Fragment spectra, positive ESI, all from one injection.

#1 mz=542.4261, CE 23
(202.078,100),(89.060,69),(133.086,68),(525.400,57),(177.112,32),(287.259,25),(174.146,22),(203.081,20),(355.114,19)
Ion formula C27H60NO9+; adduct and structure open. Observed at 15.7 min.
Fragment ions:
- 89.060 = C4H9O2+
- 133.086 = C6H13O3+
- 177.112 = C8H17O4+
- 525.400 = C27H57O9+ (NH3 lost)

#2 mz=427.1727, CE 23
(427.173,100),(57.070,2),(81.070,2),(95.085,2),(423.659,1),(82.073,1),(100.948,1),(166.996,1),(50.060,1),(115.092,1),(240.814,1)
Ion formula probably C22H28NaO7+. Observed at 15.6 min.

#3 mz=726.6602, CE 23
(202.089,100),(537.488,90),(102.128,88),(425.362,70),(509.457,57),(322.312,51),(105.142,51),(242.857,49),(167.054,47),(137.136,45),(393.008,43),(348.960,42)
Ion formula C44H88NO6+; adduct and structure open. Observed at 15.8 min.

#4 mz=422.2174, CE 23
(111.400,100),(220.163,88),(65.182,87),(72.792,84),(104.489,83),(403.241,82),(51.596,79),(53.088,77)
Ion formula probably C22H32NO7+. A better scan would help confirm this. Much of the strong signal is not assigned to this ion. Observed at 15.7 min.

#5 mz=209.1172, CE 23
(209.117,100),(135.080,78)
Likely formula C12H16O3 ([M+H]+, ion C12H17O3+). Observed at 15.7 min.
Fragment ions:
- 135.080 = C9H11O+ (C3H6O2 lost)
- 209.117 = precursor

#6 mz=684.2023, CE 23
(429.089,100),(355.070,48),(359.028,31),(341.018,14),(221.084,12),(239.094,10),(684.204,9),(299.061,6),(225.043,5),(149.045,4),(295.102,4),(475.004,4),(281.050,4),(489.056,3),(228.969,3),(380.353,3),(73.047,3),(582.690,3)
Likely siloxane background ion. Observed at 15.9 min.

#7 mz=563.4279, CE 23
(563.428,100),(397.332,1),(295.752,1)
Ion formula probably C32H60NaO6+. Observed at 15.8 min.
Fragment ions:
- 397.332 = C24H45O4+
- 563.428 = precursor

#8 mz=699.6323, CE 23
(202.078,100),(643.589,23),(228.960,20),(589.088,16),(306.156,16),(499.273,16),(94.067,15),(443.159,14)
Ion formula probably C42H84NO6+. The selected precursor is its M+1 isotope peak. Observed at 15.8 min.

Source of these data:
Species: Homo sapiens
MS platform: Thermo Orbitrap Exploris 240
Study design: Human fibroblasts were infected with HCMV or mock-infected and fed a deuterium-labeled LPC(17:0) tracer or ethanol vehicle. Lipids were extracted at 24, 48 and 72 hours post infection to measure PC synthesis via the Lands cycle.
Treatment: HCMV infection (TB40/E-GFP)
Time: 48 hours post infection
Material: cultured fibroblast cells
Strain: HFF-hTERT fibroblasts
Study: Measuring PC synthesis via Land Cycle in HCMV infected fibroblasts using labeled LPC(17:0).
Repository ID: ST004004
